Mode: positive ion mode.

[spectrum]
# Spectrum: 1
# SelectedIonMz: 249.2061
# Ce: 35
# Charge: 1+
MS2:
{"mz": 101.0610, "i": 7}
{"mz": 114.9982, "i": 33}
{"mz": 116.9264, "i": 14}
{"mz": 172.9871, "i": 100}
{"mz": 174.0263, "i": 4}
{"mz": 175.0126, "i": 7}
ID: Reads as inorganic or metal-containing ion. This scan alone may not settle the call. Confidence 0.78. RT = 2698 s

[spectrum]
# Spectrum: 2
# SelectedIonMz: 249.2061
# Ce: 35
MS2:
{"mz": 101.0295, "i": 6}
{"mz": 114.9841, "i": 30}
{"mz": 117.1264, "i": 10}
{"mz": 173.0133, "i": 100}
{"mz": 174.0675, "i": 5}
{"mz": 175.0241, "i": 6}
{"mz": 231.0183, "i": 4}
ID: Reads as inorganic or metal-containing ion. This scan alone may not settle the call. Confidence 0.78. RT = 2699 s

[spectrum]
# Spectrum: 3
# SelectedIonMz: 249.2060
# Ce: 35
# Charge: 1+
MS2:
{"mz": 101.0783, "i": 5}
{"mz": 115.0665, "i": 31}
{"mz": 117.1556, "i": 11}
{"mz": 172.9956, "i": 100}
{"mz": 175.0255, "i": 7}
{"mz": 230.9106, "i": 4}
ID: Reads as inorganic or metal-containing ion. This scan alone may not settle the call. Confidence 0.78. RT = 2699 s

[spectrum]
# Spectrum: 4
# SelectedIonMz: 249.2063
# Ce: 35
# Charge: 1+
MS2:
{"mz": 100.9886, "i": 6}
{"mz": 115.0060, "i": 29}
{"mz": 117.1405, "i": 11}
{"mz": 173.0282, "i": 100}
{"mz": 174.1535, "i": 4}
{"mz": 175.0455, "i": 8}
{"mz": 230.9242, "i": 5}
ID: Reads as inorganic or metal-containing ion. This scan alone may not settle the call. Confidence 0.78. RT = 2700 s

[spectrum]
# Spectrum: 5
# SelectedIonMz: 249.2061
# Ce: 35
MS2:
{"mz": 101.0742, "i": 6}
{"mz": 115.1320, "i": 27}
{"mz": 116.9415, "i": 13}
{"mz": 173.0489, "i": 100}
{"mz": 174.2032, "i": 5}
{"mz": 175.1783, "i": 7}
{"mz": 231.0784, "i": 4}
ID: Reads as inorganic or metal-containing ion. This scan alone may not settle the call. Confidence 0.78. RT = 2701 s

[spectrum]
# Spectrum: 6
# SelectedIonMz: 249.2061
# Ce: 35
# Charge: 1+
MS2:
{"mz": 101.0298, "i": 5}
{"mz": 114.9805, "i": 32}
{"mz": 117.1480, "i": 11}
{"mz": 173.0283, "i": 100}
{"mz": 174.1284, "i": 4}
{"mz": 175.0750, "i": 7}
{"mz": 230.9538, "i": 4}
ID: Reads as inorganic or metal-containing ion. This scan alone may not settle the call. Confidence 0.78. RT = 2702 s

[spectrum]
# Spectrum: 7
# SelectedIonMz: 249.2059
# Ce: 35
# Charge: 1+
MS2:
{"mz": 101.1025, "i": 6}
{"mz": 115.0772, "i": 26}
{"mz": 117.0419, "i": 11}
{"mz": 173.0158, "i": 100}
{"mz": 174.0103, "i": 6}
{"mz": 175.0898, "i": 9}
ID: Reads as inorganic or metal-containing ion. This scan alone may not settle the call. Confidence 0.78. RT = 2702 s

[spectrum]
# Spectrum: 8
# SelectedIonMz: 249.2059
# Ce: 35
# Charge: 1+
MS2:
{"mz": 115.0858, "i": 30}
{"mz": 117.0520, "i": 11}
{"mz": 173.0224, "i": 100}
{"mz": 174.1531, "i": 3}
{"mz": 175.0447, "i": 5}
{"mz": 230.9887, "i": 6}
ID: Reads as inorganic or metal-containing ion. This scan alone may not settle the call. Confidence 0.78. RT = 2703 s

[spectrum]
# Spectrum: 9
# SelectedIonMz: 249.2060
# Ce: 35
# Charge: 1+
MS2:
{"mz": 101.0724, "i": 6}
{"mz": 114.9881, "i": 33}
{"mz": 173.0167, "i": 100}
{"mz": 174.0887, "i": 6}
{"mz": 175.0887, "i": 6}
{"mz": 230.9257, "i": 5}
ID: Reads as inorganic or metal-containing ion. This scan alone may not settle the call. Confidence 0.78. RT = 2704 s

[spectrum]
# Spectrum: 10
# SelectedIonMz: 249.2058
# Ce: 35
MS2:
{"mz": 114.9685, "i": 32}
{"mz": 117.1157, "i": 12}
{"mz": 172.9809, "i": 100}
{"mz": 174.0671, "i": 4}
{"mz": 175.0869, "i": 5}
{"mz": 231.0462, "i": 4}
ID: Reads as inorganic or metal-containing ion. This scan alone may not settle the call. Confidence 0.78. RT = 2705 s

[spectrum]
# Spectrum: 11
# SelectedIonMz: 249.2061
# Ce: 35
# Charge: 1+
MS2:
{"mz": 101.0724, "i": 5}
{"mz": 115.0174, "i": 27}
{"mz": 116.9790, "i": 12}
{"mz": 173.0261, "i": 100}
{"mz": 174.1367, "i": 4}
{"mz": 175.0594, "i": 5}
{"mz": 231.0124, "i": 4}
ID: Reads as inorganic or metal-containing ion. This scan alone may not settle the call. Confidence 0.78. RT = 2706 s

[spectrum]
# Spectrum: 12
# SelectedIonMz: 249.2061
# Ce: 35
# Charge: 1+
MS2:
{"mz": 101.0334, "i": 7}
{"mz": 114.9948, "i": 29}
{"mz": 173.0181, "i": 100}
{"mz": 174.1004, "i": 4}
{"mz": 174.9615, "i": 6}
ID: Reads as inorganic or metal-containing ion. This scan alone may not settle the call. Confidence 0.78. RT = 2706 s

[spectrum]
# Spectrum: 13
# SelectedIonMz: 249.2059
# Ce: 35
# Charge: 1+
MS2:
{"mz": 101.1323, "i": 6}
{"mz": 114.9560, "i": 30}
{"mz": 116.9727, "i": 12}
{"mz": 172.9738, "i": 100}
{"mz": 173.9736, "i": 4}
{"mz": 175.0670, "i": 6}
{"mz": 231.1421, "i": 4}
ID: Reads as inorganic or metal-containing ion. This scan alone may not settle the call. Confidence 0.78. RT = 2707 s

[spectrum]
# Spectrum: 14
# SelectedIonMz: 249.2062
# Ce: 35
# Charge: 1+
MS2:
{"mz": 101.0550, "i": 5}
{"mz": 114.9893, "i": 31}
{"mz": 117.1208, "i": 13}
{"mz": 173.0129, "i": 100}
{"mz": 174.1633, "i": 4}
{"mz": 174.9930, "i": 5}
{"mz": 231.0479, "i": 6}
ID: Reads as inorganic or metal-containing ion. This scan alone may not settle the call. Confidence 0.78. RT = 2708 s

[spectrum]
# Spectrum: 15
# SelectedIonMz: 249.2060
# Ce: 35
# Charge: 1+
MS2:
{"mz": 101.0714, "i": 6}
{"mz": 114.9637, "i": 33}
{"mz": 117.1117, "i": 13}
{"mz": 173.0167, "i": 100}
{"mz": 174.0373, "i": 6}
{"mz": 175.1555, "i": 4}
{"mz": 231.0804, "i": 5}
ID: Reads as inorganic or metal-containing ion. This scan alone may not settle the call. Confidence 0.78. RT = 2709 s

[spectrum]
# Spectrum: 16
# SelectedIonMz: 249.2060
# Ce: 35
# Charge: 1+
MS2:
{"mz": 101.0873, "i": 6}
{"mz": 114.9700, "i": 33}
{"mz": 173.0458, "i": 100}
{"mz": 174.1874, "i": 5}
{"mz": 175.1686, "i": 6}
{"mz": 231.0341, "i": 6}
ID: Reads as inorganic or metal-containing ion. This scan alone may not settle the call. Confidence 0.78. RT = 2710 s

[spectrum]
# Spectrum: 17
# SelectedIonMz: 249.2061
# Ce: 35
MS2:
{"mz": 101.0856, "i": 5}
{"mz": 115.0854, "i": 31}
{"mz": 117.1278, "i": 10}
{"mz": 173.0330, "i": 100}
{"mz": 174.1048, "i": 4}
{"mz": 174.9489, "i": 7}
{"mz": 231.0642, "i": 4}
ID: Reads as inorganic or metal-containing ion. This scan alone may not settle the call. Confidence 0.78. RT = 2710 s

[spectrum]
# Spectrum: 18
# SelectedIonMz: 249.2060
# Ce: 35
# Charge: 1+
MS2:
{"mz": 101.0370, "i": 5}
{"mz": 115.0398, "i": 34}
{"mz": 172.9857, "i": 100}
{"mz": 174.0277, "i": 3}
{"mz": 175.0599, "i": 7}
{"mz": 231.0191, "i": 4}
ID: Reads as inorganic or metal-containing ion. This scan alone may not settle the call. Confidence 0.78. RT = 2711 s

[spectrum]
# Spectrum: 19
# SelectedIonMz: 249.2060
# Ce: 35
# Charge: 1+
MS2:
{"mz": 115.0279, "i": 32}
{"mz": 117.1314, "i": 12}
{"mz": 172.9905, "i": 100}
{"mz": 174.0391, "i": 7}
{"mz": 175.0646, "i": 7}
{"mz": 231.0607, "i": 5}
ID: Reads as inorganic or metal-containing ion. This scan alone may not settle the call. Confidence 0.78. RT = 2712 s

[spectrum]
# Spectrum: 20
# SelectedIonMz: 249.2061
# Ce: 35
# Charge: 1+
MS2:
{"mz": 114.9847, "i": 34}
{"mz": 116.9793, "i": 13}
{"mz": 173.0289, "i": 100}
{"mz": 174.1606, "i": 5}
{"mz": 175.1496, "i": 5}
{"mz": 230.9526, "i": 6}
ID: Reads as inorganic or metal-containing ion. This scan alone may not settle the call. Confidence 0.78. RT = 2713 s

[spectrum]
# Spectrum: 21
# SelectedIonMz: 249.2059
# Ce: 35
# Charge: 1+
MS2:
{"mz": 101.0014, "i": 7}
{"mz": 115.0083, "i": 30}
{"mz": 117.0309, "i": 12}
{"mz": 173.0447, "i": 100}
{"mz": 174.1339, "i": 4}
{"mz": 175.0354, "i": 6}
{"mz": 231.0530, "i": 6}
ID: Reads as inorganic or metal-containing ion. This scan alone may not settle the call. Confidence 0.78. RT = 2713 s

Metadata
Listed for the study as a whole: Lotus japonicus, blank sample
Mass spectrometer: LTQ-FT (Thermo Fisher Scientific)
Run details: ecotype: MG-20; organism: Lotus japonicus; tissue: flower
Dataset: Lotus japonicus flower metabolite analysis
